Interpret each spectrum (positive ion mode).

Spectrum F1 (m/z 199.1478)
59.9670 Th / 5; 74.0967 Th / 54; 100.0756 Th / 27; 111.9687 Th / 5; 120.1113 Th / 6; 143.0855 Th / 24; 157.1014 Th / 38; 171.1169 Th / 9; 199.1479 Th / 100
Ion formula C15H19+; adduct and structure open. RT = 349 s

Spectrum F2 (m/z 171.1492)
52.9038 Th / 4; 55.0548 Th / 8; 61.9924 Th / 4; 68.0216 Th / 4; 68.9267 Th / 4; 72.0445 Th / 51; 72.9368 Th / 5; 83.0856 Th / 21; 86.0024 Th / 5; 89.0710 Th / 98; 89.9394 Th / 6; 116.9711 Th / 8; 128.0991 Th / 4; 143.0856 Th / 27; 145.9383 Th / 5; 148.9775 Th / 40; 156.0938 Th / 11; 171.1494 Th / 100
[M+H]+ of C9H18N2O; best candidate, uncertain: 3-Cyclohexyl-1,1-dimethylurea, CN(C)C(=O)NC1CCCCC1. RT = 353 s.
Fragment ions: m/z 171.1494 precursor; m/z 89.0710 C3H9N2O+ loss of C6H10; m/z 83.0856 C6H11+ loss of C3H8N2O; m/z 72.0445 C3H6NO+ loss of C6H13N; m/z 55.0548 C4H7+
Structure candidates for C9H18N2O [M+H]+, most likely first: 3-Cyclohexyl-1,1-dimethylurea, CN(C)C(=O)NC1CCCCC1 0.54; something else 0.46

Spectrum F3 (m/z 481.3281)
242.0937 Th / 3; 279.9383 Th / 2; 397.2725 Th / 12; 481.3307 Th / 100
Likely formula C29H46O4 ([M+Na]+, ion C29H46NaO4+). Likely class: Prenol lipids. This ion alone may not settle the call. RT = 348 s

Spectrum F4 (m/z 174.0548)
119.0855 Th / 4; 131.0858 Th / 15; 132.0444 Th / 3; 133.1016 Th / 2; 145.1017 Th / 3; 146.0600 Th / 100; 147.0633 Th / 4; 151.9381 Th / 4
Likely formula C10H7NO2 ([M+H]+, ion C10H8NO2+). This scan alone may not settle the call. RT = 354 s.
Fragment ions: m/z 146.0600 C9H8NO+ loss of CO
Structure candidates, most likely first: (2-oxo-2,3-dihydro-1H-indol-3-yl)acetic acid, O=C(O)CC1C(O)=Nc2ccccc21 as [M+H-H2O]+ 0.16; N-Phenylmaleimide, O=C1C=CC(=O)N1c1ccccc1 as [M+H]+ 0.08; 2-quinolinecarboxylic acid, O=C(O)c1ccc2ccccc2n1 as [M+H]+ 0.04; something else 0.72

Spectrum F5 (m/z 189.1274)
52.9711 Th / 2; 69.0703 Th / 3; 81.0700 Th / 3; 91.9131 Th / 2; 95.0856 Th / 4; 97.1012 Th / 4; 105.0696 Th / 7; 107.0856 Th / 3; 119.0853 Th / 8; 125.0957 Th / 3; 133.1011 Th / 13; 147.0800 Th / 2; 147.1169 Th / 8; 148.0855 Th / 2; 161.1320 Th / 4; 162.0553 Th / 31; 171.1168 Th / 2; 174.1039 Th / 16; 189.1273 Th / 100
Ion formula C13H17O+; adduct and structure open. RT = 335 s.
Fragment ions: m/z 189.1273 precursor; m/z 174.1039 C12H14O+•; m/z 171.1168 C13H15+ loss of H2O; m/z 161.1320 C12H17+ loss of CO; m/z 147.1169 C11H15+ loss of C2H2O; m/z 147.0800 C10H11O+ loss of C3H6; m/z 133.1011 C10H13+ loss of C3H4O; m/z 125.0957 C8H13O+ loss of C5H4; m/z 119.0853 C9H11+ loss of C4H6O; m/z 107.0856 C8H11+ loss of C5H6O; m/z 105.0696 C8H9+ loss of C5H8O; m/z 97.1012 C7H13+ loss of C6H4O; m/z 95.0856 C7H11+ loss of C6H6O; m/z 81.0700 C6H9+; m/z 69.0703 C5H9+

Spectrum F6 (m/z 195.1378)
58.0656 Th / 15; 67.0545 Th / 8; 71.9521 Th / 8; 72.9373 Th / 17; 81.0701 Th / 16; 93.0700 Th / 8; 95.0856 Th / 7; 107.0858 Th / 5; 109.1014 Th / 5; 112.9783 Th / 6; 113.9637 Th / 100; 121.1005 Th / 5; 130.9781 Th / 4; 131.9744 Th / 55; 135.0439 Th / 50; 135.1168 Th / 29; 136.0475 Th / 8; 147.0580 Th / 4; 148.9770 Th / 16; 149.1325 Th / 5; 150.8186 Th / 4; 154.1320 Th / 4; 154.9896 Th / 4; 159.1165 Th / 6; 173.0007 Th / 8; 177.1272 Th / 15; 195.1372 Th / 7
Likely formula C12H18O2 ([M+H]+, ion C12H19O2+). Some main peaks are unassigned, so the spectrum may be mixed. RT = 339 s

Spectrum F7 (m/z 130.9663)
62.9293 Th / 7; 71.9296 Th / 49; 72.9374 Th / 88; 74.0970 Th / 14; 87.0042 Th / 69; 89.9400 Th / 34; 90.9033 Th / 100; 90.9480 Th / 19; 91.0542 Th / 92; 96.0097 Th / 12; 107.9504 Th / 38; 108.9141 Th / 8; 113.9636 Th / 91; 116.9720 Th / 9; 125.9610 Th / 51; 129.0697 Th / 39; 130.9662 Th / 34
Reads as inorganic or metal-containing ion. RT = 340 s

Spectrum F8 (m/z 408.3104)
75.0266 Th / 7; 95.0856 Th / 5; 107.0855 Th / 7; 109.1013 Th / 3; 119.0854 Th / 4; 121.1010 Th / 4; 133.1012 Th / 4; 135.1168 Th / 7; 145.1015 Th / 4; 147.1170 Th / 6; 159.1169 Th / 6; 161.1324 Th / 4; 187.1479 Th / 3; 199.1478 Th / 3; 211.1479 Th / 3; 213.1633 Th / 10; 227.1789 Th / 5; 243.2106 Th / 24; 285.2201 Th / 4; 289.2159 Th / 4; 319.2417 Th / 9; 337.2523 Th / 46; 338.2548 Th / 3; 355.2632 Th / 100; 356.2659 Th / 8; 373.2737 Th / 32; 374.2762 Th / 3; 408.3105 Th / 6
Tentatively 7alpha-hydroxy-3-oxo-5beta-cholan-24-oate, CC(CCC(=O)O)C1CCC2C3C(O)CC4CC(=O)CCC4(C)C3CCC12C or a related isomer (C24H38O4, [M+NH4]+). Likely class: Steroids and steroid derivatives. RT = 347 s.
Fragment ions: m/z 408.3105 precursor; m/z 373.2737 C24H37O3+ loss of H2O + NH3; m/z 355.2632 C24H35O2+ loss of 2 H2O + NH3; m/z 337.2523 C24H33O+ loss of H9NO3; m/z 319.2417 C24H31+ loss of H11NO4; m/z 289.2159 C19H29O2+; m/z 243.2106 C18H27+; m/z 213.1633 C16H21+; m/z 159.1169 C12H15+; m/z 147.1170 C11H15+; m/z 135.1168 C10H15+; m/z 121.1010 C9H13+; m/z 119.0854 C9H11+; m/z 107.0855 C8H11+; m/z 95.0856 C7H11+
Structure candidates for C24H38O4 [M+NH4]+, most likely first: Apocholic acid, CC(CCC(=O)O)C1CCC2=C3CCC4CC(O)CCC4(C)C3CC(O)C21C 0.30; 7alpha-hydroxy-3-oxo-5beta-cholan-24-oate, CC(CCC(=O)O)C1CCC2C3C(O)CC4CC(=O)CCC4(C)C3CCC12C 0.12; something else 0.58

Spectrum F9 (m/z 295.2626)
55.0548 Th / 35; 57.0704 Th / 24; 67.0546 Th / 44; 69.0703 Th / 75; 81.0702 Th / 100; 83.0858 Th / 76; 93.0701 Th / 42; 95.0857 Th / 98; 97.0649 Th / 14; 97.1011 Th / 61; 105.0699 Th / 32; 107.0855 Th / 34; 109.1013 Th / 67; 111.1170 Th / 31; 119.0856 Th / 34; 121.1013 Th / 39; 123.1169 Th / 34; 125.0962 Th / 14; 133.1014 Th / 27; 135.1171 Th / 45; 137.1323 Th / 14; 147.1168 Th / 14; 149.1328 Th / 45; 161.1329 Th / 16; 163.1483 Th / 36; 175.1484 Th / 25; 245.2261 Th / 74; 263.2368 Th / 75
A weak lead: FA 18:1;O methyl ester, C19H36O3, [M+H-H2O]+. RT = 361 s.
Fragment ions: m/z 263.2368 C18H31O+ loss of CH4O; m/z 245.2261 C18H29+ loss of CH6O2; m/z 163.1483 C12H19+; m/z 161.1329 C12H17+; m/z 149.1328 C11H17+; m/z 147.1168 C11H15+; m/z 137.1323 C10H17+; m/z 135.1171 C10H15+; m/z 133.1014 C10H13+; m/z 125.0962 C8H13O+; m/z 123.1169 C9H15+; m/z 121.1013 C9H13+; m/z 119.0856 C9H11+; m/z 111.1170 C8H15+; m/z 109.1013 C8H13+; m/z 107.0855 C8H11+; m/z 105.0699 C8H9+; m/z 97.1011 C7H13+; m/z 97.0649 C6H9O+; m/z 95.0857 C7H11+; m/z 93.0701 C7H9+; m/z 83.0858 C6H11+; m/z 81.0702 C6H9+; m/z 69.0703 C5H9+; m/z 67.0546 C5H7+; m/z 57.0704 C4H9+; m/z 55.0548 C4H7+

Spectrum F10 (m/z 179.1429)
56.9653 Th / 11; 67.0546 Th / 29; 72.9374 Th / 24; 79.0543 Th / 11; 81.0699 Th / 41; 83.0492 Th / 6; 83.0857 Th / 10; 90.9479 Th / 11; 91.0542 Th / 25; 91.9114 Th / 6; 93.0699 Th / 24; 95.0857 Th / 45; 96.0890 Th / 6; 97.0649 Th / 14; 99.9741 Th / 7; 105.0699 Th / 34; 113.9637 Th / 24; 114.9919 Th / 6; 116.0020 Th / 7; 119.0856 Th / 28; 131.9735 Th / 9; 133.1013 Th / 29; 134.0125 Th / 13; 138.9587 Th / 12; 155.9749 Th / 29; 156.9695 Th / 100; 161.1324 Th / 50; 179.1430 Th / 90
Ion formula C12H19O+; adduct and structure open. RT = 335 s.
Fragment ions: m/z 179.1430 precursor; m/z 161.1324 C12H17+ loss of H2O; m/z 133.1013 C10H13+ loss of C2H6O; m/z 119.0856 C9H11+ loss of C3H8O; m/z 105.0699 C8H9+ loss of C4H10O; m/z 97.0649 C6H9O+ loss of C6H10; m/z 95.0857 C7H11+ loss of C5H8O; m/z 93.0699 C7H9+ loss of C5H10O; m/z 91.0542 C7H7+ loss of C5H12O; m/z 83.0857 C6H11+ loss of C6H8O; m/z 83.0492 C5H7O+ loss of C7H12; m/z 81.0699 C6H9+ loss of C6H10O; m/z 79.0543 C6H7+; m/z 67.0546 C5H7+

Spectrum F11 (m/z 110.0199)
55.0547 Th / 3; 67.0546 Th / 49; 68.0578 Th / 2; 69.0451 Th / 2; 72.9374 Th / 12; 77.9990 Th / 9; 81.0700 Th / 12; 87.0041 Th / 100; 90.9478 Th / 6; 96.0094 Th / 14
Unassigned. RT = 349 s

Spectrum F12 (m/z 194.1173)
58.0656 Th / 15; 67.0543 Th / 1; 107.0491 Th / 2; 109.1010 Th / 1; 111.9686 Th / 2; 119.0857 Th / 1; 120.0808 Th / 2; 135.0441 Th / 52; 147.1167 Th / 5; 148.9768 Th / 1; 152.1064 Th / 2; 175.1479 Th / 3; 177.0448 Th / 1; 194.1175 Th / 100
[M]+ of C11H16NO2; best candidate, uncertain: (4-carboxyphenyl)methyl-trimethylazanium, C[N+](C)(C)Cc1ccc(C(=O)O)cc1. RT = 330 s.
Fragment ions: m/z 194.1175 precursor; m/z 135.0441 C8H7O2+ loss of C3H9N; m/z 58.0656 C3H8N+
Structure candidates for C11H16NO2 [M]+, most likely first: (4-carboxyphenyl)methyl-trimethylazanium, C[N+](C)(C)Cc1ccc(C(=O)O)cc1 0.57; (3-carboxyphenyl)methyl-trimethylazanium, C[N+](C)(C)Cc1cccc(C(=O)O)c1 0.06; something else 0.37

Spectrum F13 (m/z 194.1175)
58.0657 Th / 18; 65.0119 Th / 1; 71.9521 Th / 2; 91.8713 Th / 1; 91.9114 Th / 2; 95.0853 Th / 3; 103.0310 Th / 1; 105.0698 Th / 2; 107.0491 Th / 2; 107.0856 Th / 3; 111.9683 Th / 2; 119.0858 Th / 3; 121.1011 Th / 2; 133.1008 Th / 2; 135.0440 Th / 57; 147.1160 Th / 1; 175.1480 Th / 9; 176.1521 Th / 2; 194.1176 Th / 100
[M]+ of C11H16NO2; best candidate, uncertain: (4-carboxyphenyl)methyl-trimethylazanium, C[N+](C)(C)Cc1ccc(C(=O)O)cc1. RT = 365 s.
Fragment ions: m/z 194.1176 precursor; m/z 135.0440 C8H7O2+ loss of C3H9N; m/z 133.1008 C10H13+ loss of CH3NO2; m/z 119.0858 C9H11+ loss of C2H5NO2; m/z 107.0856 C8H11+ loss of C3H5NO2; m/z 95.0853 C7H11+ loss of C4H5NO2; m/z 58.0657 C3H8N+
Structure candidates for C11H16NO2 [M]+, most likely first: (4-carboxyphenyl)methyl-trimethylazanium, C[N+](C)(C)Cc1ccc(C(=O)O)cc1 0.55; (3-carboxyphenyl)methyl-trimethylazanium, C[N+](C)(C)Cc1cccc(C(=O)O)c1 0.06; something else 0.39

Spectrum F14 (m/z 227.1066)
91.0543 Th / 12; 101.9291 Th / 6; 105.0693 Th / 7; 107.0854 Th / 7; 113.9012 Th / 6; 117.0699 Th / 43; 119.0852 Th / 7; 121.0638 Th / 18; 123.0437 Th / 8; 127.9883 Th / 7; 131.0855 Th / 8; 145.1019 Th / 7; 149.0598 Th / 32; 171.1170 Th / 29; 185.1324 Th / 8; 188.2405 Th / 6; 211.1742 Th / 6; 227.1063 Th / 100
Best ion formula, uncertain: C15H15O2+. RT = 332 s.
Fragment ions: m/z 227.1063 precursor; m/z 171.1170 C13H15+ loss of C2O2; m/z 149.0598 C9H9O2+ loss of C6H6; m/z 145.1019 C11H13+ loss of C4H2O2; m/z 131.0855 C10H11+ loss of C5H4O2; m/z 123.0437 C7H7O2+; m/z 121.0638 C8H9O+; m/z 119.0852 C9H11+; m/z 117.0699 C9H9+; m/z 107.0854 C8H11+; m/z 105.0693 C8H9+; m/z 91.0543 C7H7+
Structure candidates for C15H14O2 [M+H]+, most likely first: 7-Hydroxyflavan, Oc1ccc2c(c1)OC(c1ccccc1)CC2 0.10; 4-[(1S)-1-phenylprop-2-enyl]benzene-1,3-diol, C=CC(c1ccccc1)c1ccc(O)cc1O 0.06; 4-[(1S)-1-phenylprop-2-enyl]benzene-1,2-diol, C=CC(c1ccccc1)c1ccc(O)c(O)c1 0.04; 1-(furan-3-yl)-5-phenylpent-2-en-1-one, O=C(C=CCCc1ccccc1)c1ccoc1 0.03; something else 0.77

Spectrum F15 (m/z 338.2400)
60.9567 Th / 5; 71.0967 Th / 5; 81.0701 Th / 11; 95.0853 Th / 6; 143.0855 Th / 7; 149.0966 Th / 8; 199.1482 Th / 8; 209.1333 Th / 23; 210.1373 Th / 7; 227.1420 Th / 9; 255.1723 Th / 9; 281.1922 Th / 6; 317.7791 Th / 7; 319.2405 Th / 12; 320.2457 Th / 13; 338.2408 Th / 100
Small ions: 95.0853 C7H11+, 81.0701 C6H9+. RT = 329 s

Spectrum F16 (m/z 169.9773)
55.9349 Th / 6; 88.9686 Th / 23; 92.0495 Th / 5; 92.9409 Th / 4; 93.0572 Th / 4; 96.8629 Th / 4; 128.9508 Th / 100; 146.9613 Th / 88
Reads as inorganic or metal-containing ion. RT = 339 s

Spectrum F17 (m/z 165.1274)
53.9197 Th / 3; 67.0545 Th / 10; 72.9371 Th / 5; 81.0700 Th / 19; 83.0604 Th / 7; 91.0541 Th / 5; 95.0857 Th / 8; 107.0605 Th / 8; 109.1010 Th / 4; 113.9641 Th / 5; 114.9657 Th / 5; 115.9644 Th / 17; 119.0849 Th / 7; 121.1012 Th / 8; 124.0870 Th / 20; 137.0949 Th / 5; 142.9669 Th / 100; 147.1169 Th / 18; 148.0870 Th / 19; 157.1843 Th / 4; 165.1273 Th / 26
Best ion formula, uncertain: C11H17O+. This ion alone may not settle the call. RT = 351 s

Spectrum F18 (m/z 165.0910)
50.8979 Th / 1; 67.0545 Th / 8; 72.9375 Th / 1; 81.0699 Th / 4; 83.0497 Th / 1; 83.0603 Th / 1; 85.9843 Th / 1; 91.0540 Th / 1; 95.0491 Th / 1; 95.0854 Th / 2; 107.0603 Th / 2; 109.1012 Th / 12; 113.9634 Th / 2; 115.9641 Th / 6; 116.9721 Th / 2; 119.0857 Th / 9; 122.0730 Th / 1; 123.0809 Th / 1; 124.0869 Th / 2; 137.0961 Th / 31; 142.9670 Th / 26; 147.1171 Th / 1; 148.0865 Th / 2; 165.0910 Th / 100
[M+H]+ of C10H12O2; best candidate, uncertain: Duroquinone, CC1=C(C)C(=O)C(C)=C(C)C1=O. RT = 332 s.
Fragment ions: m/z 165.0910 precursor; m/z 137.0961 C9H13O+ loss of CO; m/z 119.0857 C9H11+ loss of CH2O2; m/z 109.1012 C8H13+ loss of C2O2; m/z 95.0854 C7H11+ loss of C3H2O2; m/z 91.0540 C7H7+ loss of C3H6O2; m/z 81.0699 C6H9+ loss of C4H4O2; m/z 67.0545 C5H7+ loss of C5H6O2
Structure candidates for C10H12O2 [M+H]+, most likely first: Duroquinone, CC1=C(C)C(=O)C(C)=C(C)C1=O 0.60; CC1=C2CCC(C)C=C2OC1=O 0.04; something else 0.36

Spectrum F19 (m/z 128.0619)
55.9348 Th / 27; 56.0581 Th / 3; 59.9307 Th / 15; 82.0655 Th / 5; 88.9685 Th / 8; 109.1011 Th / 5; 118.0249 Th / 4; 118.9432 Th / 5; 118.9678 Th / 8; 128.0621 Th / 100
Reads as inorganic or metal-containing ion. RT = 333 s

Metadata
Source: Mus musculus
Mass spectrometer: Q Exactive
Sample metadata: time: day 48; treatment: heat-killed Mycobacterium vaccae immunization (vs vehicle); method: C18 reverse phase, positive mode, Q Exactive; strain: C57BL/6N; social defeat: SHC; setting: chronic disruption of rhythms; latitude and longitude as deposited: 40.10 N, 107.25 W; material: feces
Title: ONR Primary - Stool
Repository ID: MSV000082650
